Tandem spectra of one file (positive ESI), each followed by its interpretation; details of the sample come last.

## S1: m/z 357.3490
95.0855 = 48 "C7H11+"
105.0333 = 79
111.0786 = 51 "C7H11O+"
123.1160 = 48 "C9H15+"
130.0836 = 48
135.1154 = 63 "C10H15+"
137.1009 = 76
149.1294 = 58 "C6H17N2O2+"
162.0864 = 58
163.0749 = 310
168.0557 = 48
173.1244 = 58
191.1058 = 53
201.1620 = 53
213.1187 = 58
225.1668 = 56
245.2203 = 51 "C13H29N2O2+"
246.2285 = 53
263.2371 = 63
296.2939 = 1000 "C19H38NO+"
297.2952 = 335
298.2914 = 61
313.3710 = 53
333.2920 = 56
337.2717 = 89
341.2882 = 56
355.2866 = 89
357.3476 = 741 "C21H45N2O2+ (precursor)"
Result: Tentatively 3-(hexadecanoylamino)-N,N-dimethylpropan-1-amine oxide, CCCCCCCCCCCCCCCC(=O)NCCC[N+](C)(C)[O-] or a related isomer (C21H44N2O2, [M+H]+). This scan alone may not settle the call. Observed at 342 s.
Chance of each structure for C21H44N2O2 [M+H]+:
- 3-(hexadecanoylamino)-N,N-dimethylpropan-1-amine oxide, CCCCCCCCCCCCCCCC(=O)NCCC[N+](C)(C)[O-] (0.57)
- none of these (0.43)

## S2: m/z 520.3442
98.9833 = 28 "H4O4P+"
104.1063 = 95 "C5H14NO+"
105.0353 = 29
106.0348 = 29
107.0835 = 28 "C8H11+"
121.0947 = 28
123.0784 = 27 "C8H11O+"
125.0000 = 112 "C2H6O4P+"
126.0071 = 49
145.1012 = 33 "C11H13+"
163.0191 = 28
163.0724 = 39
164.0666 = 28
184.0723 = 321 "C5H15NO4P+"
188.1025 = 32
193.1559 = 28 "C13H21O+"
225.1577 = 28 "C10H26O3P+"
227.0662 = 32 "C7H16O6P+"
265.1126 = 34
279.1674 = 33 "C13H28O4P+"
411.3033 = 30
442.9950 = 29
483.2904 = 38
484.7600 = 28
502.3217 = 69 "C26H49NO6P+"
503.3300 = 39
517.2999 = 32
520.3389 = 1000 "C26H51NO7P+ (precursor)"
Result: A weak lead: LPC 18:2, C26H50NO7P, [M+H]+. Observed at 339 s.

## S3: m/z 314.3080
96.0514 = 91
105.0328 = 167
147.1175 = 87 "C11H15+"
149.0597 = 566
150.1010 = 106
151.1090 = 68 "C10H15O+"
181.1198 = 80
223.1693 = 84
266.2818 = 80 "C18H36N+"
267.2808 = 68
271.2557 = 65
277.2108 = 68
278.2825 = 122 "C19H36N+"
281.2122 = 80
294.2207 = 91
295.1931 = 76
295.2217 = 53
296.2259 = 61
296.2942 = 1000 "C19H38NO+"
297.2971 = 240
298.2954 = 87
299.2617 = 87
312.3271 = 72
Result: Tentative composition C19H40NO2+. This scan alone may not settle the call. Observed at 337 s.

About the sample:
Organism: Homo sapiens
Mass spectrometer: maXis
Study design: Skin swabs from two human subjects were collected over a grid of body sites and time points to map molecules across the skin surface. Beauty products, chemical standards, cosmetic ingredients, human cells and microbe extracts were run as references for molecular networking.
Sample: material: skin swab
Study: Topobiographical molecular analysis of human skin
